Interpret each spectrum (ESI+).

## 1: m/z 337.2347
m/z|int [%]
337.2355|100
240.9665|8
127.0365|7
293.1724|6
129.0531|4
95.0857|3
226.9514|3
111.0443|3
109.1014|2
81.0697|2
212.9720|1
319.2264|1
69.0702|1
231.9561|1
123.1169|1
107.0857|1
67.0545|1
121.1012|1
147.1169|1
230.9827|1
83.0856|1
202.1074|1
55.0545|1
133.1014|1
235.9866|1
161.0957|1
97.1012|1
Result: Best ion formula, uncertain: C18H34NaO4+. This scan alone may not settle the call. Estimated probability 0.72. Observed at 5.8 min.
Peak formulas, by exact mass: 55.0545 C4H7+; 67.0545 C5H7+; 69.0702 C5H9+; 81.0697 C6H9+; 83.0856 C6H11+; 95.0857 C7H11+; 97.1012 C7H13+; 107.0857 C8H11+; 109.1014 C8H13+; 111.0443 C6H7O2+; 121.1012 C9H13+; 123.1169 C9H15+; 127.0365 C4H8NaO3+; 129.0531 C4H10NaO3+; 133.1014 C10H13+; 147.1169 C11H15+; 161.0957 C11H13O+; 293.1724 C15H26NaO4+ (loss of C3H8); 337.2355 C18H34NaO4+ precursor

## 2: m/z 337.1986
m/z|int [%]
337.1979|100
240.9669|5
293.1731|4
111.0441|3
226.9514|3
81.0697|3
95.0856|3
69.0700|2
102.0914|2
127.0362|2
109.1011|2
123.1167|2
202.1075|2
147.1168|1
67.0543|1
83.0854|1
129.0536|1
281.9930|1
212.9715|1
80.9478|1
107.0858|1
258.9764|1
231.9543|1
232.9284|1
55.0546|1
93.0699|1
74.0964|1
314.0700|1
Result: Low-mass fragments fit 147.1168 C11H15+, 123.1167 C9H15+, 111.0441 C6H7O2+, 109.1011 C8H13+, 107.0858 C8H11+, 102.0914 C5H12NO+, 95.0856 C7H11+, 93.0699 C7H9+, 83.0854 C6H11+, 81.0697 C6H9+, 74.0964 C4H12N+, 69.0700 C5H9+, 67.0543 C5H7+, 55.0546 C4H7+. Observed at 5.8 min.

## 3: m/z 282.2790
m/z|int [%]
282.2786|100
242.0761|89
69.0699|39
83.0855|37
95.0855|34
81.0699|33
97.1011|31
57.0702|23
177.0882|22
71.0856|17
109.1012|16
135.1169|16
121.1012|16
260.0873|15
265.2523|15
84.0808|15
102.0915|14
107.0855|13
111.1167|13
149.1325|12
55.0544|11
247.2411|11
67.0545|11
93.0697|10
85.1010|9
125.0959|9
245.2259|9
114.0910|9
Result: Ion formula C18H36NO+; adduct and structure open. Class: Fatty Acyls. Estimated probability 0.99. Observed at 5.8 min.
Peak formulas, by exact mass: 55.0544 C4H7+; 57.0702 C4H9+; 67.0545 C5H7+; 69.0699 C5H9+; 71.0856 C5H11+; 81.0699 C6H9+; 83.0855 C6H11+; 84.0808 C5H10N+; 85.1010 C6H13+; 93.0697 C7H9+; 95.0855 C7H11+; 97.1011 C7H13+; 102.0915 C5H12NO+; 107.0855 C8H11+; 109.1012 C8H13+; 111.1167 C8H15+; 114.0910 C6H12NO+; 121.1012 C9H13+; 125.0959 C8H13O+; 135.1169 C10H15+; 149.1325 C11H17+; 247.2411 C18H31+ (loss of H2O + NH3); 265.2523 C18H33O+ (loss of NH3); 282.2786 C18H36NO+ precursor

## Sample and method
MS platform: Q Exactive
Run type: pooled QC
Method: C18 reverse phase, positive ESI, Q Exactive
Study: Chemical and Genetic Fungal Diversity
Tags: LCMS, ALTERNARIA
